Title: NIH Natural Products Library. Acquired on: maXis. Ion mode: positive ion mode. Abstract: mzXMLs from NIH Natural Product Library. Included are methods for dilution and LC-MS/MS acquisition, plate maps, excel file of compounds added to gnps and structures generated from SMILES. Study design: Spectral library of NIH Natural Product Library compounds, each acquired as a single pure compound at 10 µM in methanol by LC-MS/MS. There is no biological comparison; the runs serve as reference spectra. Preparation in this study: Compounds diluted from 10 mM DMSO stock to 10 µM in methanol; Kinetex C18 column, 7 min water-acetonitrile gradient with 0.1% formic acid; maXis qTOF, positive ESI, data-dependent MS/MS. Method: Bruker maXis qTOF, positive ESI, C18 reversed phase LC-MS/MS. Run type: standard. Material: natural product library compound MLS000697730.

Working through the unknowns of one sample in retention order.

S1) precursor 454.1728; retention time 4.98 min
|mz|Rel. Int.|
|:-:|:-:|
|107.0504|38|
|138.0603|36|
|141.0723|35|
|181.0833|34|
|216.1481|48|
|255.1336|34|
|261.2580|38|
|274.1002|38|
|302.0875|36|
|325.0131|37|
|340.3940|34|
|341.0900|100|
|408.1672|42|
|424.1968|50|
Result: Composition C25H25N3NaO4+; not identified further. This ion alone may not settle the call.

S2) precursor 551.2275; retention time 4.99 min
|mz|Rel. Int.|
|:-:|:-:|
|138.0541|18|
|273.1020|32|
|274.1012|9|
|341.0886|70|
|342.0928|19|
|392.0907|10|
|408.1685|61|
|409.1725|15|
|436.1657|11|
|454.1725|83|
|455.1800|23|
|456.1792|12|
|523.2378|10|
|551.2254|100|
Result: Tentatively CCC(C)C(NC(=O)C1Cc2c([nH]c3ccccc23)C2c3ccccc3C(=O)N12)C(=O)N1CCCC1C(=O)O or a related isomer (C30H32N4O5, [M+Na]+). Estimated probability 0.67.
Fragment ions: m/z 551.2254 C30H32N4NaO5+ precursor; m/z 523.2378 C29H32N4NaO4+; m/z 455.1800 C27H28NaO5+; m/z 392.0907 C23H15NNaO4+; m/z 274.1012 C17H12N3O+
Structure candidates for C30H32N4O5 [M+Na]+, most likely first: CCC(C)C(NC(=O)C1Cc2c([nH]c3ccccc23)C2c3ccccc3C(=O)N12)C(=O)N1CCCC1C(=O)O (0.15); CC(C)CC(NC(=O)C1Cc2c([nH]c3ccccc23)C2c3ccccc3C(=O)N12)C(=O)N1CCCC1C(=O)O (0.11); something else (0.74)

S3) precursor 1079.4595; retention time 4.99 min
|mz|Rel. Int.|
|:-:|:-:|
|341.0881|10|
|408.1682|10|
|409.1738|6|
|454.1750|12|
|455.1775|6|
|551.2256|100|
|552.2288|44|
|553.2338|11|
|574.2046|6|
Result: Tentative composition C60H64N8NaO10+. This ion alone may not settle the call. Much of the strong signal is not assigned to this ion.

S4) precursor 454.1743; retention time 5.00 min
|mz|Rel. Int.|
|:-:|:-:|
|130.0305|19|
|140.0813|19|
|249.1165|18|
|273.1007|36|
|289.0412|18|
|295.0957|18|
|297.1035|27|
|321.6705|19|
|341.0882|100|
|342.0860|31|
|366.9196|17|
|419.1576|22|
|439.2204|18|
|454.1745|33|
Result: Ion C25H25N3NaO4+, likely [M+Na]+ of C25H25N3O4; structure open. This ion alone may not settle the call. Estimated probability 0.89.
Fragment ions: m/z 454.1745 C25H25N3NaO4+ precursor; m/z 341.0882 C19H14N2NaO3+

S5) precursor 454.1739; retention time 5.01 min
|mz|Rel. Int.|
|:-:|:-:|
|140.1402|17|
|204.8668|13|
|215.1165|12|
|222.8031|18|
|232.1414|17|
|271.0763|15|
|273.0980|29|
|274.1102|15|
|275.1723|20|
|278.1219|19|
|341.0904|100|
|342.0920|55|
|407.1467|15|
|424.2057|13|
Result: Ion C25H25N3NaO4+, likely [M+Na]+ of C25H25N3O4; structure open. This ion alone may not settle the call. Estimated probability 0.89.
Fragment ions: m/z 274.1102 C15H16NO4+

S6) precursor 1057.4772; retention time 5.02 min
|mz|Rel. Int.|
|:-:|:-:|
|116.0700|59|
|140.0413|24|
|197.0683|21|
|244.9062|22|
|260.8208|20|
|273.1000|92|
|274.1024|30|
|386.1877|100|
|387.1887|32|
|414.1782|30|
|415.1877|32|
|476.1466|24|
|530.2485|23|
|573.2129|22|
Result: Likely CC(C)CC(NC(=O)C1Cc2c([nH]c3ccccc23)C2c3ccccc3C(=O)N12)C(=O)N1CCCC1C(=O)O or a close isomer (C30H32N4O5, [2M+H]+). Likely class: Carboxylic acids and derivatives. This ion alone may not settle the call. Estimated probability 0.75.

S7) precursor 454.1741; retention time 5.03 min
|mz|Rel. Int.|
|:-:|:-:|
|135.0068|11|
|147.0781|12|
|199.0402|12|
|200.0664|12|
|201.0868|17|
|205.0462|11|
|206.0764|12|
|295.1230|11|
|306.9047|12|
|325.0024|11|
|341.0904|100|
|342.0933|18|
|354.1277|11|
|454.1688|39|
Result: Ion C25H25N3NaO4+, likely [M+Na]+ of C25H25N3O4; structure open. Likely class: Carboxylic acids and derivatives. This ion alone may not settle the call. Estimated probability 0.88.
Fragment ions: m/z 354.1277 C22H16N3O2+; m/z 199.0402 C12H7O3+

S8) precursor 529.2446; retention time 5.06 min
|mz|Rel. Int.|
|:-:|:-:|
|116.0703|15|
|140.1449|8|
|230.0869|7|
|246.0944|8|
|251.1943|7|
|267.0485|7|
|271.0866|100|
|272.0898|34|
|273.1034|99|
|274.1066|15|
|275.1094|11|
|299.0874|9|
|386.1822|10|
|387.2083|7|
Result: Tentatively CC(C)CC(NC(=O)C1Cc2c([nH]c3ccccc23)C2c3ccccc3C(=O)N12)C(=O)N1CCCC1C(=O)O or a related isomer (C30H32N4O5, [M+H]+). Estimated probability 0.50.
Fragment ions: m/z 273.1034 C18H13N2O+; m/z 246.0944 C17H12NO+; m/z 140.1449 C9H18N+; m/z 116.0703 C5H10NO2+
Structure candidates for C30H32N4O5 [M+H]+, most likely first: CC(C)CC(NC(=O)C1Cc2c([nH]c3ccccc23)C2c3ccccc3C(=O)N12)C(=O)N1CCCC1C(=O)O (0.50); CCC(C)C(NC(=O)C1Cc2c([nH]c3ccccc23)C2c3ccccc3C(=O)N12)C(=O)N1CCCC1C(=O)O (0.23); something else (0.27)
